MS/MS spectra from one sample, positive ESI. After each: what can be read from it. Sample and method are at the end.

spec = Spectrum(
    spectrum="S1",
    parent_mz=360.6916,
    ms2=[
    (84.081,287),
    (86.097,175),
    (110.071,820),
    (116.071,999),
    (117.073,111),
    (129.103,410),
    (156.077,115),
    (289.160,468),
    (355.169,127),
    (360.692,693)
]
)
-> Low-mass fragments fit 129.103 C6H13N2O+, 116.071 C5H10NO2+, 86.097 C5H12N+, 84.081 C5H10N+. Commonly read as 86.097 (leucine or isoleucine immonium), 84.081 (lysine or pipecolate immonium), though other structures fit. Retention time: 68 s.

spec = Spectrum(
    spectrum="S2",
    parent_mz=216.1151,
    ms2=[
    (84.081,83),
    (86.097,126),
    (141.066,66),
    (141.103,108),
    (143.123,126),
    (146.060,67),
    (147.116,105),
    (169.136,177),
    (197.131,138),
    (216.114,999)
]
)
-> Low-mass fragments fit 86.097 C5H12N+, 84.081 C5H10N+. Commonly read as 86.097 (leucine or isoleucine immonium), 84.081 (lysine or pipecolate immonium), though other structures fit. Retention time: 68 s.

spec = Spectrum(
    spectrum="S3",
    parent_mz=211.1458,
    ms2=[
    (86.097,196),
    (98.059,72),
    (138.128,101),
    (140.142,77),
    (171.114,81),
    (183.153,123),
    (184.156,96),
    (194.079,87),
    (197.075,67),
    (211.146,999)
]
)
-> Low-mass fragments fit 138.128 C9H16N+, 86.097 C5H12N+. Commonly read as 86.097 (leucine or isoleucine immonium), though other structures fit. Retention time: 68 s.

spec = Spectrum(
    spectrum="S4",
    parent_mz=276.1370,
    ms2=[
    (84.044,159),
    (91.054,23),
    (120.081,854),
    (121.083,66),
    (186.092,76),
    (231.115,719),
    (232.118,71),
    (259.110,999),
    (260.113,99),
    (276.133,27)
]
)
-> Ion formula C14H18N3O3+; adduct and structure open. Retention time: 69 s.

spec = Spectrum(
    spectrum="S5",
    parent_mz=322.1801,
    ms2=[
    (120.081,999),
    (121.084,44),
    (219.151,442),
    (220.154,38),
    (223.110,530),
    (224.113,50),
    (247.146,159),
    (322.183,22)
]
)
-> Likely Val-Phe-Gly, CC(C)C(N)C(=O)NC(Cc1ccccc1)C(=O)NCC(=O)O or a close isomer (C16H23N3O4, [M+H]+). Retention time: 69 s.
Ranked candidates for C16H23N3O4 [M+H]+: 79% Val-Phe-Gly, CC(C)C(N)C(=O)NC(Cc1ccccc1)C(=O)NCC(=O)O; 21% none of these
Peak formulas, by exact mass: 247.146 C14H19N2O2+ loss of C2H5NO2; 120.081 C8H10N+

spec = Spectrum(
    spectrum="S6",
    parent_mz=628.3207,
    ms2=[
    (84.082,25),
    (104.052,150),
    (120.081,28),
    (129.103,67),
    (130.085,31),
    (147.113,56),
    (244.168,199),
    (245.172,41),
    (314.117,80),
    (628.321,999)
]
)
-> Low-mass fragments fit 129.103 C6H13N2O+, 120.081 C8H10N+, 84.082 C5H10N+. Retention time: 69 s.

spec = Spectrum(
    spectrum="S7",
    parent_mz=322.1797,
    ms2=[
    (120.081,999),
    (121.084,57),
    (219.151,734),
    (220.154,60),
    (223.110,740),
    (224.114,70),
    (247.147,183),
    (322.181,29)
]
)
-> Likely Val-Phe-Gly, CC(C)C(N)C(=O)NC(Cc1ccccc1)C(=O)NCC(=O)O or a close isomer (C16H23N3O4, [M+H]+). Retention time: 70 s.
Ranked candidates for C16H23N3O4 [M+H]+: 79% Val-Phe-Gly, CC(C)C(N)C(=O)NC(Cc1ccccc1)C(=O)NCC(=O)O; 21% none of these
Peak formulas, by exact mass: 120.081 C8H10N+

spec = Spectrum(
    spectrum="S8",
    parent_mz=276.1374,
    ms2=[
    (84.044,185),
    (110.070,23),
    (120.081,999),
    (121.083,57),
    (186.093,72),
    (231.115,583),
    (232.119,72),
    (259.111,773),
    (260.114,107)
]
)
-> Ion formula C14H18N3O3+; adduct and structure open. Retention time: 70 s.

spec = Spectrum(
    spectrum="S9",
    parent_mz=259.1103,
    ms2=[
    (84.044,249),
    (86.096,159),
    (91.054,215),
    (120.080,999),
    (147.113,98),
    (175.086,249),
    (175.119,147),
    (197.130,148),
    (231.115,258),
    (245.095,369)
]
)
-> Tentative composition C14H15N2O3+. Retention time: 70 s.
Peak formulas, by exact mass: 175.086 C10H11N2O+ loss of C4H4O2; 120.080 C8H10N+ loss of C6H5NO3; 91.054 C7H7+ loss of C7H8N2O3; 84.044 C4H6NO+ loss of C10H9NO2

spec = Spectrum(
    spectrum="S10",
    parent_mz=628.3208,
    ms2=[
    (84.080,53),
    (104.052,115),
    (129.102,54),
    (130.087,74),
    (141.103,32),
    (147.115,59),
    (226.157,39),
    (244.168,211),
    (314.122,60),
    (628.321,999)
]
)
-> Low-mass fragments fit 130.087 C6H12NO2+, 84.080 C5H10N+. Commonly read as 84.080 (lysine or pipecolate immonium), though other structures fit. Retention time: 70 s.

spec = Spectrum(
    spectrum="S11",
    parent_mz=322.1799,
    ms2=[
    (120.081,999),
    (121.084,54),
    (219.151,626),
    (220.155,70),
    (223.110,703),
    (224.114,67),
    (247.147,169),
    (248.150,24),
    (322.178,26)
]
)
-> Likely Val-Phe-Gly, CC(C)C(N)C(=O)NC(Cc1ccccc1)C(=O)NCC(=O)O or a close isomer (C16H23N3O4, [M+H]+). Class: Polypeptides. Retention time: 71 s.
Ranked candidates for C16H23N3O4 [M+H]+: 79% Val-Phe-Gly, CC(C)C(N)C(=O)NC(Cc1ccccc1)C(=O)NCC(=O)O; 21% none of these
Peak formulas, by exact mass: 322.178 C16H24N3O4+ precursor; 120.081 C8H10N+

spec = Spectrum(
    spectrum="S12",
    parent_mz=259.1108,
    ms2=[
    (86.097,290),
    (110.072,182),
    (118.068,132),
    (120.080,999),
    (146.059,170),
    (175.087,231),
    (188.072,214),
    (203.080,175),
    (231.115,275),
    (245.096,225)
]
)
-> Tentative composition C14H15N2O3+. This scan alone may not settle the call. Retention time: 71 s.
Peak formulas, by exact mass: 203.080 C11H11N2O2+ loss of C3H4O; 188.072 C11H10NO2+ loss of C3H5NO; 175.087 C10H11N2O+ loss of C4H4O2; 146.059 C9H8NO+ loss of C5H7NO2; 120.080 C8H10N+ loss of C6H5NO3

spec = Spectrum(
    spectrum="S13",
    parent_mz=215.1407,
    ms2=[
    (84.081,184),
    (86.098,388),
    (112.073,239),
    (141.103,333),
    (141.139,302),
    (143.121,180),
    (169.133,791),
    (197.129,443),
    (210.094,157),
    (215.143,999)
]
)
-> Precursor loses H2O to 197.129, C2H2O3 to 141.139, C5H7NO3 to 86.098. Low-mass fragments fit 141.139 C8H17N2+, 84.081 C5H10N+. Commonly read as 84.081 (lysine or pipecolate immonium), though other structures fit. Retention time: 71 s.

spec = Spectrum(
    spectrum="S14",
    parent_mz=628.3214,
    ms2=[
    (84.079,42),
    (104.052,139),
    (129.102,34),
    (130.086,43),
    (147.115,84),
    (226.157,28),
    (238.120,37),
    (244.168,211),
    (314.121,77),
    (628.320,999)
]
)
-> Low-mass fragments fit 84.079 C5H10N+. Commonly read as 84.079 (lysine or pipecolate immonium), though other structures fit. Retention time: 71 s.

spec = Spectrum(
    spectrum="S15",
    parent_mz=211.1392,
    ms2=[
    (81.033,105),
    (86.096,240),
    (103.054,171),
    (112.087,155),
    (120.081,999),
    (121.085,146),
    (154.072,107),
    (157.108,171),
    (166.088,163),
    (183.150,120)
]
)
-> Precursor loses 3 H2O to 157.108. Low-mass fragments fit 86.096 C5H12N+. Commonly read as 86.096 (leucine or isoleucine immonium), though other structures fit. Retention time: 72 s.

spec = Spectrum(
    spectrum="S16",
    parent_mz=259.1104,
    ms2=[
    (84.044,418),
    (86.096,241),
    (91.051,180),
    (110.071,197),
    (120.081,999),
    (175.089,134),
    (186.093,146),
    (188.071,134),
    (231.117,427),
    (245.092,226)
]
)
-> Tentative composition C14H15N2O3+. Retention time: 72 s.
Peak formulas, by exact mass: 245.092 C13H13N2O3+ loss of CH2; 188.071 C11H10NO2+ loss of C3H5NO; 120.081 C8H10N+ loss of C6H5NO3; 91.051 C2H7N2O2+ loss of C12H8O; 84.044 C4H6NO+ loss of C10H9NO2

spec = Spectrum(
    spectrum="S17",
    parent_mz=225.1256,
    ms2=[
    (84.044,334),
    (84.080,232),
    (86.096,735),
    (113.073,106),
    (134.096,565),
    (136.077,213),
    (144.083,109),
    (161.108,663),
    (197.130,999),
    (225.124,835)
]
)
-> Likely formula C11H16N2O3 ([M+H]+, ion C11H17N2O3+). Class: Carboxylic acids and derivatives. Retention time: 72 s.
Peak formulas, by exact mass: 225.124 C11H17N2O3+ precursor; 161.108 C10H13N2+ loss of CH2O2 + H2O; 136.077 C8H10NO+ loss of C3H7NO2; 134.096 C9H12N+ loss of C2H5NO3; 86.096 C5H12N+ loss of C6H5NO3; 84.080 C5H10N+ loss of C6H7NO3; 84.044 C4H6NO+ loss of C7H11NO2

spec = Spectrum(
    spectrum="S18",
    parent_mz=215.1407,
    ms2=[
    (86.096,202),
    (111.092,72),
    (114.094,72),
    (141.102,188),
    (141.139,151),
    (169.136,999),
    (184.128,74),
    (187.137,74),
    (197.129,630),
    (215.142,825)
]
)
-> Precursor loses H2O to 197.129, CH2O2 to 169.136, C2H2O3 to 141.139. Low-mass fragments fit 141.139 C8H17N2+, 111.092 C6H11N2+, 86.096 C5H12N+. Commonly read as 86.096 (leucine or isoleucine immonium), though other structures fit. Retention time: 73 s.

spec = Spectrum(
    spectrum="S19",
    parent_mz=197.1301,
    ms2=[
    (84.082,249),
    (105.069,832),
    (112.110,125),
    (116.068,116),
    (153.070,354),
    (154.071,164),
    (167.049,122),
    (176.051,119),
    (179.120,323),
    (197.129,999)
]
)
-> Tentative composition C10H17N2O2+. This scan alone may not settle the call. Retention time: 73 s.

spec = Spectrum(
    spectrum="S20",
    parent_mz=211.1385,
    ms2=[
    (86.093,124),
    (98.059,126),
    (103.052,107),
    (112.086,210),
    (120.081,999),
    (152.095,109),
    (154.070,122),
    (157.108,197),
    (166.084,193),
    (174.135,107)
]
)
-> Precursor loses 3 H2O to 157.108. Retention time: 74 s.

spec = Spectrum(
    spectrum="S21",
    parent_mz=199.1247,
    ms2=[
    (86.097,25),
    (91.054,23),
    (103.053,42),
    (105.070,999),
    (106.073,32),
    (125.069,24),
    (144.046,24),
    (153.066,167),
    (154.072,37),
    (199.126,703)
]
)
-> Ranked ion formulas (unconfirmed): C13H15N2+, score 0.34. Retention time: 74 s.

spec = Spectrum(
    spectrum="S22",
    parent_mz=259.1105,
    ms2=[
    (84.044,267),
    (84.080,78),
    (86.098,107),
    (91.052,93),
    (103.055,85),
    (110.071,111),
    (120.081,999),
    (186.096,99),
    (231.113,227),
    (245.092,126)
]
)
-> Tentative composition C14H15N2O3+. This scan alone may not settle the call. Retention time: 74 s.
Peak formulas, by exact mass: 245.092 C13H13N2O3+ loss of CH2; 231.113 C13H15N2O2+ loss of CO; 120.081 C8H10N+ loss of C6H5NO3; 103.055 C8H7+ loss of C6H8N2O3; 91.052 C7H7+ loss of C7H8N2O3; 84.080 C5H10N+ loss of C9H5NO3; 84.044 C4H6NO+ loss of C10H9NO2

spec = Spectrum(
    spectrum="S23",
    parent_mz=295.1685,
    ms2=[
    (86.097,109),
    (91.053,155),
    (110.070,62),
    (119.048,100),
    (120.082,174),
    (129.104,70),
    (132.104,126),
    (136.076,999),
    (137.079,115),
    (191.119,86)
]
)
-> Likely H-Tyr-Ile-OH, CCC(C)C(NC(=O)C(N)Cc1ccc(O)cc1)C(=O)O or a close isomer (C15H22N2O4, [M+H]+). Retention time: 75 s.
Ranked candidates for C15H22N2O4 [M+H]+: 34% H-Tyr-Ile-OH, CCC(C)C(NC(=O)C(N)Cc1ccc(O)cc1)C(=O)O; 19% H-Tyr-Leu-OH, CC(C)CC(NC(=O)C(N)Cc1ccc(O)cc1)C(=O)O; 4% H-Leu-Tyr-OH, CC(C)CC(N)C(=O)NC(Cc1ccc(O)cc1)C(=O)O; 43% none of these
Peak formulas, by exact mass: 191.119 C11H15N2O+ loss of C4H8O3; 136.076 C8H10NO+ loss of C7H13NO3; 120.082 C8H10N+ loss of C7H13NO4; 119.048 C8H7O+ loss of C7H16N2O3; 91.053 C7H7+; 86.097 C5H12N+

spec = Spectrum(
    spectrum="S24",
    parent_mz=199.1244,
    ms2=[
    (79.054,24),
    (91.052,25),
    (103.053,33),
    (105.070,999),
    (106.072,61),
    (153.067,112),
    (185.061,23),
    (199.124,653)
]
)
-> Ion formula C13H15N2+; adduct and structure open. This scan alone may not settle the call. Retention time: 75 s.
Ranked candidates: 36% 1-[(3-methylphenyl)methyl]pyridin-1-ium-2-amine, Cc1cccc(C[n+]2ccccc2N)c1 as [M]+; 10% 1-[(3-methylphenyl)methyl]pyridin-4-imine, Cc1cccc(Cn2ccc(=N)cc2)c1 as [M+H]+; 6% 1-[(2-methylphenyl)methyl]pyridin-4-imine, Cc1ccccc1Cn1ccc(=N)cc1 as [M+H]+; 48% none of these
Peak formulas, by exact mass: 199.124 C13H15N2+ precursor; 105.070 C8H9+ loss of C5H6N2

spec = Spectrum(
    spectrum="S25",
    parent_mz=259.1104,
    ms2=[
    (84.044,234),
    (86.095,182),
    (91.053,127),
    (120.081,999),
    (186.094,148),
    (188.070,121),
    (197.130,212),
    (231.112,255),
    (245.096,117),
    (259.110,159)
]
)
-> Tentative composition C14H15N2O3+. Retention time: 75 s.
Peak formulas, by exact mass: 259.110 C14H15N2O3+ precursor; 231.112 C13H15N2O2+ loss of CO; 188.070 C11H10NO2+ loss of C3H5NO; 120.081 C8H10N+ loss of C6H5NO3; 91.053 C7H7+ loss of C7H8N2O3; 84.044 C4H6NO+ loss of C10H9NO2

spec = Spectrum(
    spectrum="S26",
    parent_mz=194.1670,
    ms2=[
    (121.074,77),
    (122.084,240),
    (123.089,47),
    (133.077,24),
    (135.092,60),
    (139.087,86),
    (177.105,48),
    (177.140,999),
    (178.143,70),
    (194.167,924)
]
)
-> Likely formula C11H19N3 ([M+H]+, ion C11H20N3+). Retention time: 76 s.
Peak formulas, by exact mass: 194.167 C11H20N3+ precursor; 177.140 C11H17N2+ loss of NH3; 135.092 C8H11N2+ loss of C3H9N; 121.074 C7H9N2+ loss of C4H11N

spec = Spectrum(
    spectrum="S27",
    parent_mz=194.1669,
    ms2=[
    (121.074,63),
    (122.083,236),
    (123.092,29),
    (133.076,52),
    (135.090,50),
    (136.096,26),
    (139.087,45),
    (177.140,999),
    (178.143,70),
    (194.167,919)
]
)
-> Likely formula C11H19N3 ([M+H]+, ion C11H20N3+). This scan alone may not settle the call. Retention time: 77 s.
Peak formulas, by exact mass: 194.167 C11H20N3+ precursor; 177.140 C11H17N2+ loss of NH3; 135.090 C8H11N2+ loss of C3H9N

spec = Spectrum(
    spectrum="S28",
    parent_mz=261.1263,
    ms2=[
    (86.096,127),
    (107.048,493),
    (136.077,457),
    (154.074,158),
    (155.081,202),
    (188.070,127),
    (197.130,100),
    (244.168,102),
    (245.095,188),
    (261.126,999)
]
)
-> Ranked ion formulas (unconfirmed): C11H21N2O3S+, score 0.34. Low-mass fragments fit 86.096 C5H12N+. Commonly read as 86.096 (leucine or isoleucine immonium), though other structures fit. Retention time: 77 s.

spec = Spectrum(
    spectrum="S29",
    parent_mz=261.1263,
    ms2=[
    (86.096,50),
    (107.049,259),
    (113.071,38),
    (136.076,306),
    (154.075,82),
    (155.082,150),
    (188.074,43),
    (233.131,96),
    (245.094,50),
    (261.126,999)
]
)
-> Ranked ion formulas (unconfirmed): C11H21N2O3S+, score 0.85. Top candidate: [M+H]+ of C11H20N2O3S. If C11H21N2O3S+: peaks explained: 245.094 C10H17N2O3S+, 233.131 C10H21N2O2S+, 188.074 C8H14NO2S+, 155.082 C7H11N2O2+, 136.076 C8H10NO+, 113.071 C5H9N2O+, 107.049 C7H7O+, 86.096 C5H12N+. Precursor loses CO to 233.131. Retention time: 78 s.

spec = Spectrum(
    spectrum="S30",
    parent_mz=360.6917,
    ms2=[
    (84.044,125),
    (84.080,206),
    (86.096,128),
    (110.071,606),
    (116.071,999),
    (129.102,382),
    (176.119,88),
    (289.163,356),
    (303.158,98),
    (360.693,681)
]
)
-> Low-mass fragments fit 116.071 C5H10NO2+, 86.096 C5H12N+, 84.080 C5H10N+. Commonly read as 84.080 (lysine or pipecolate immonium), though other structures fit. Retention time: 78 s.

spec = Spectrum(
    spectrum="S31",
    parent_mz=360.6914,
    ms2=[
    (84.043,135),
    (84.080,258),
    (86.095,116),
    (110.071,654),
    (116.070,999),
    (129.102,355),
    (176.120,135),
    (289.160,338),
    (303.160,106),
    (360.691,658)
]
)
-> Low-mass fragments fit 116.070 C5H10NO2+, 86.095 C5H12N+, 84.080 C5H10N+. Commonly read as 84.080 (lysine or pipecolate immonium), though other structures fit. Retention time: 79 s.

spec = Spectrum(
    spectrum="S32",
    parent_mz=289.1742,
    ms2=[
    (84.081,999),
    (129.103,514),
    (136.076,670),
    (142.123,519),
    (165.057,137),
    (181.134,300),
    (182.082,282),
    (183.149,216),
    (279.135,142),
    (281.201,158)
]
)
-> Low-mass fragments fit 84.081 C5H10N+. Commonly read as 84.081 (lysine or pipecolate immonium), though other structures fit. Retention time: 79 s.

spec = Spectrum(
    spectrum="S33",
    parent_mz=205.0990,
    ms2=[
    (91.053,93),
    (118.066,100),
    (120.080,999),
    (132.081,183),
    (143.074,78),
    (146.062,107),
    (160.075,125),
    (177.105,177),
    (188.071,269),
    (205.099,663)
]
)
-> Ranked ion formulas (unconfirmed): C11H13N2O2+, score 0.59. Top candidate: [M+H]+ of C11H12N2O2. If C11H13N2O2+: assigned ions: 188.071 C11H10NO2+, 160.075 C10H10NO+, 132.081 C9H10N+, 120.080 C8H10N+, 118.066 C8H8N+, 91.053 C7H7+. Precursor loses NH3 to 188.071. Retention time: 79 s.

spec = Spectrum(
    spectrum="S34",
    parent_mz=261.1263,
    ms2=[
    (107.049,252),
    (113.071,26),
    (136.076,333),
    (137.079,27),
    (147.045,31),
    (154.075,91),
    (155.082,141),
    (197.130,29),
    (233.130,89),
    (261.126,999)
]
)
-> Ranked ion formulas (unconfirmed): C11H21N2O3S+, score 0.51. Top candidate: [M+H]+ of C11H20N2O3S. If C11H21N2O3S+: fragments: 233.130 C10H21N2O2S+, 197.130 C10H17N2O2+, 155.082 C7H11N2O2+, 136.076 C8H10NO+, 113.071 C5H9N2O+, 107.049 C7H7O+. Precursor loses CO to 233.130. Retention time: 79 s.

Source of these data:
Organism or sample type: Micrococcus luteus
Acquired on: maXis 4G
Sample: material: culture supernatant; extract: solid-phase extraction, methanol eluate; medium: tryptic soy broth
Project: AMG Bloom Attack
Tags: bacteria, cultures, bloom
